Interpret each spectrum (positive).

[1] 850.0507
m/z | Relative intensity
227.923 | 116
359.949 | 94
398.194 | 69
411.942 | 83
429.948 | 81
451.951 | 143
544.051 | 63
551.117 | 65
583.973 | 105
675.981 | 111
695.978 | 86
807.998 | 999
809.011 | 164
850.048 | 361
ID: Mass differences fit C3H6 to 807.998. tR 302 s.

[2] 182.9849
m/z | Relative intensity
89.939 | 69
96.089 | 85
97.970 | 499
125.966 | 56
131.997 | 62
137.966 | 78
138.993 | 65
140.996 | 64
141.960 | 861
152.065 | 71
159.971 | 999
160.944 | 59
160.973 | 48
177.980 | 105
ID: Reads as inorganic or metal-containing ion. Estimated probability 0.80. tR 292 s.

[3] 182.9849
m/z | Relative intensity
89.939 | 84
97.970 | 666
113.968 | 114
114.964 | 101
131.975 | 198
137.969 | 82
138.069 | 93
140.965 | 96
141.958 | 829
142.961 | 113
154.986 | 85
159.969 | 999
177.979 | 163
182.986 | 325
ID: Reads as inorganic or metal-containing ion. Estimated probability 0.80. tR 280 s.

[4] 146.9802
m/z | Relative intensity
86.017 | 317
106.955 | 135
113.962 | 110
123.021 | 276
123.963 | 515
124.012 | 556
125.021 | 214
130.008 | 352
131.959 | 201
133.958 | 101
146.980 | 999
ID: Reads as inorganic or metal-containing ion. A better scan would help confirm this. Estimated probability 0.68. tR 307 s.

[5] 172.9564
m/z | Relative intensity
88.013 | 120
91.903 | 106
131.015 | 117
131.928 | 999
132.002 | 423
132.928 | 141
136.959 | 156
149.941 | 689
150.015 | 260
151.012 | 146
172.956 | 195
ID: Reads as inorganic or metal-containing ion. Estimated probability 0.80. tR 301 s.

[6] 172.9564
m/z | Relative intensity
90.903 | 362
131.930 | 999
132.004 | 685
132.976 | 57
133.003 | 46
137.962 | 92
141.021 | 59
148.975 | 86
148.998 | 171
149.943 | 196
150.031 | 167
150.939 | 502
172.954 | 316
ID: Reads as inorganic or metal-containing ion. Estimated probability 0.80. tR 288 s.

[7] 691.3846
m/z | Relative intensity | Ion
177.088 | 467 | C6H13N2O4+
207.098 | 999 | C7H15N2O5+
283.148 | 742 | C22H19+
285.157 | 216 | 
287.944 | 198 | 
315.196 | 175 | C20H27O3+
359.206 | 707 | C19H27N4O3+
581.454 | 173 | 
623.995 | 192 | 
627.346 | 604 | C41H45N3O3+•
631.110 | 187 | 
652.821 | 214 | 
659.362 | 639 | C41H47N4O4+ loss of CH4O
673.372 | 430 | C42H49N4O4+ loss of H2O
ID: Best ion formula, uncertain: C42H51N4O5+. Estimated probability 0.54. tR 291 s.
Possible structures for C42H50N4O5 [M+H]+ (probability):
  CCC12CC3CC4(CN5CCC67C(=C(C(=O)OC)CC8(CCOC48)C56)Nc4ccccc47)CN4c5ccccc5C5(CCN(CC(O)C1O)C25)C34 10%
  CCc1c(CC)c2cc3nc(cc4[nH]c(cc5nc(cc1[nH]2)C(=O)C5(CC)CC)c(CC)c4CC)C1(CC)C3=CCC(C(=O)OC)=C1C(=O)OC 3%
  not listed 87%

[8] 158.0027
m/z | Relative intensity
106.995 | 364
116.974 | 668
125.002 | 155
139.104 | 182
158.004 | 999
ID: Reads as inorganic or metal-containing ion. A better scan would help confirm this. Estimated probability 0.73. tR 295 s.

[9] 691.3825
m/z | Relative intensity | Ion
177.088 | 421 | C9H11N3O+•
207.098 | 983 | C7H15N2O5+
239.124 | 157 | 
283.150 | 999 | C13H21N3O4+•
315.176 | 313 | 
345.188 | 205 | 
359.205 | 735 | 
377.210 | 159 | C25H29O3+
597.326 | 178 | C39H41N4O2+ loss of C3H10O3
627.330 | 427 | C40H43N4O3+ loss of C2H8O2
629.344 | 141 | C40H45N4O3+ loss of C2H6O2
659.358 | 509 | C41H47N4O4+ loss of CH4O
660.362 | 143 | 
673.375 | 249 | C42H49N4O4+ loss of H2O
ID: Best ion formula, uncertain: C42H51N4O5+. A better scan would help confirm this. Estimated probability 0.73. tR 289 s.
Possible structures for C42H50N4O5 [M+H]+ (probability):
  CCC12CC3CC4(CN5CCC67C(=C(C(=O)OC)CC8(CCOC48)C56)Nc4ccccc47)CN4c5ccccc5C5(CCN(CC(O)C1O)C25)C34 18%
  not listed 82%

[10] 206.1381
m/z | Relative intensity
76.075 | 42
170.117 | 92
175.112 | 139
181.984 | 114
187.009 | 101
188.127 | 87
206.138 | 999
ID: Best ion formula, uncertain: C9H20NO4+. tR 305 s.

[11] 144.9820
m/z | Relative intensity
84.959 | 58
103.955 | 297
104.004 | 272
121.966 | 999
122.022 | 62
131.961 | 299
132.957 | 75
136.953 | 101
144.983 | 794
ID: Reads as inorganic or metal-containing ion. Estimated probability 0.80. tR 300 s.

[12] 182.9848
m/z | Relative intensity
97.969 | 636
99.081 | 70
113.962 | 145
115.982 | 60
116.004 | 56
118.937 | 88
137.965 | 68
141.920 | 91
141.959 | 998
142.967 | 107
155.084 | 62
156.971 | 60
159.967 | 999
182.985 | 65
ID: Reads as inorganic or metal-containing ion. Estimated probability 0.80. tR 290 s.

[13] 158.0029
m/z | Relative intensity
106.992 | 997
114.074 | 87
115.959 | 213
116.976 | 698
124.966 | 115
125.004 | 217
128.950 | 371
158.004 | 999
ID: Reads as inorganic or metal-containing ion. A better scan would help confirm this. Estimated probability 0.72. tR 292 s.

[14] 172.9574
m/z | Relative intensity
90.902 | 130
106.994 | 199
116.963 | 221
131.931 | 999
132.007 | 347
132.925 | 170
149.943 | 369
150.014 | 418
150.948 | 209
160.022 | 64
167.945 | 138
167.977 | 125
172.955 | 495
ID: Reads as inorganic or metal-containing ion. A better scan would help confirm this. Estimated probability 0.78. tR 303 s.

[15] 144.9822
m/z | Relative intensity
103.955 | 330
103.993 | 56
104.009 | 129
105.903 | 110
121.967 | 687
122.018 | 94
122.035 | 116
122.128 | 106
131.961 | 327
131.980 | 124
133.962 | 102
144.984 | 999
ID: Probably not a sample metabolite as such: iron adduct ion, FeC3H7NO2+. Estimated probability 0.95. tR 306 s.

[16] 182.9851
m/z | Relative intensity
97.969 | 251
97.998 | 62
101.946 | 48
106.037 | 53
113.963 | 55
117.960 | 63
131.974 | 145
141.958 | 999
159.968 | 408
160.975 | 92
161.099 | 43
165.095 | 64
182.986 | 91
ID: Reads as inorganic or metal-containing ion. Estimated probability 0.80. tR 299 s.

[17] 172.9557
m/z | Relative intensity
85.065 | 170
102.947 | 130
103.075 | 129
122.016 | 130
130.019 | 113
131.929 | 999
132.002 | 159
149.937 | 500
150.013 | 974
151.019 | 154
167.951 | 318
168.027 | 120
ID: Reads as inorganic or metal-containing ion. Estimated probability 0.80. tR 305 s.

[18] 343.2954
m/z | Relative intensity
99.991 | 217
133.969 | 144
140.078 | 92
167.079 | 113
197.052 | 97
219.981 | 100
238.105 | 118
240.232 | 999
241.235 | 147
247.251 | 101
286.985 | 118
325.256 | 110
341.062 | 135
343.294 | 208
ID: Ion formula C19H39N2O3+; adduct and structure open. tR 285 s.

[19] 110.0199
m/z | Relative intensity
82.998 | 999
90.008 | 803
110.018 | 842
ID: Probably not a sample metabolite as such: magnesium adduct ion, MgC2H7O2Na+. A better scan would help confirm this. Estimated probability 0.72. tR 298 s.

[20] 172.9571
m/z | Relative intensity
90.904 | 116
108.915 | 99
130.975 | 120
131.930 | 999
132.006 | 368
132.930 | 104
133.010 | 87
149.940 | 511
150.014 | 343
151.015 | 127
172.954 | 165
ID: Reads as inorganic or metal-containing ion. Estimated probability 0.80. tR 302 s.

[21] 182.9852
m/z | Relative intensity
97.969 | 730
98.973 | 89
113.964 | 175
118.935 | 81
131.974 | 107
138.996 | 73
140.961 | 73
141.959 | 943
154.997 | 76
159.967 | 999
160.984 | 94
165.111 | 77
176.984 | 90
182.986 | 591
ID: Reads as inorganic or metal-containing ion. Estimated probability 0.80. tR 295 s.

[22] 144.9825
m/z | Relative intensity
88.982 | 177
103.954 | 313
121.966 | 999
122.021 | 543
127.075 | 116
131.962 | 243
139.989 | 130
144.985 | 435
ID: Reads as inorganic or metal-containing ion. Estimated probability 0.80. tR 309 s.

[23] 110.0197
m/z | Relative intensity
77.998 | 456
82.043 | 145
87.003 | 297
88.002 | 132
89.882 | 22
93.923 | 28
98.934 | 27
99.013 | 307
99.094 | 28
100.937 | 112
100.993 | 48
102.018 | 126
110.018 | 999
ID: Probably not a sample metabolite as such: magnesium adduct ion, MgC2H7O2Na+. A better scan would help confirm this. Estimated probability 0.74. tR 300 s.

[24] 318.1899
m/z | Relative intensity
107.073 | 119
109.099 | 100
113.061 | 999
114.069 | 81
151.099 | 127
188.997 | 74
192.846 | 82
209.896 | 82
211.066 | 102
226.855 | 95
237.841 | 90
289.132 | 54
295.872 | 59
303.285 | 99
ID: By mass alone: 113.061 C6H9O2+. Candidate ion formulas, none certain: C15H28NO6+ (score 0.09, explains 34%). tR 290 s.

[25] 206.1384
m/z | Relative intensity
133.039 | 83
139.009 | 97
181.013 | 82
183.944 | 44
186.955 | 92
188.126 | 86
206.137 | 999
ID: Ion formula C9H20NO4+; adduct and structure open. A better scan would help confirm this. tR 307 s.

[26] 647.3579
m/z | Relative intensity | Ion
163.074 | 290 | C6H7N6+
177.087 | 773 | 
207.098 | 431 | 
208.105 | 110 | 
253.142 | 246 | 
270.139 | 182 | 
283.152 | 429 | 
285.162 | 140 | 
298.160 | 117 | 
301.159 | 330 | 
315.178 | 999 | 
316.179 | 167 | 
445.215 | 121 | 
553.301 | 155 | C19H41N10O9+ loss of C5H6N2
ID: [M+H]+ of C24H46N12O9; best candidate, uncertain: COCN(COC)c1nc(NCOCNc2nc(N(COC)COC)nc(N(COC)COC)n2)nc(N(COC)COC)n1. A better scan would help confirm this. Estimated probability 0.51. tR 271 s.
Possible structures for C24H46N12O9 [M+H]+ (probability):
  COCN(COC)c1nc(NCOCNc2nc(N(COC)COC)nc(N(COC)COC)n2)nc(N(COC)COC)n1 51%
  not listed 49%

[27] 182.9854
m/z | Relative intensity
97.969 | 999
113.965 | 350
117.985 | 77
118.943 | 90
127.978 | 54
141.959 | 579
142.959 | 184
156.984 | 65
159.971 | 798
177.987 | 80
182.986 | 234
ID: Probably not a sample metabolite as such: iron adduct ion, FeC5H7N2O2+. Estimated probability 0.70. tR 293 s.

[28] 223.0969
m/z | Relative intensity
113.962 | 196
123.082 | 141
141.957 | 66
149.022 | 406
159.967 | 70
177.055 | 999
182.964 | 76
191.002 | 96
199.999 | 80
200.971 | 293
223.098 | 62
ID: C12H15O4+; most likely C12H14O4 as [M+H]+. No structure assigned. tR 278 s.

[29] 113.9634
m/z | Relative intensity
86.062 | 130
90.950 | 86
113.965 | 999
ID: Reads as inorganic or metal-containing ion. A better scan would help confirm this. Estimated probability 0.74. tR 305 s.

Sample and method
Sample origin: Homo sapiens
Mass spectrometer: maXis
Preparation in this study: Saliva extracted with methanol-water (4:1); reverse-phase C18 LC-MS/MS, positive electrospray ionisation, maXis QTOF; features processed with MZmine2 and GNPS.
Material: saliva
Method: C18 reverse phase, ESI positive, maXis
Clinical group: severe dental caries
Extract: methanol-water (4:1)
Dentition stage: Mixed
Title: Children Saliva
Keywords: Saliva Childhood Caries Health
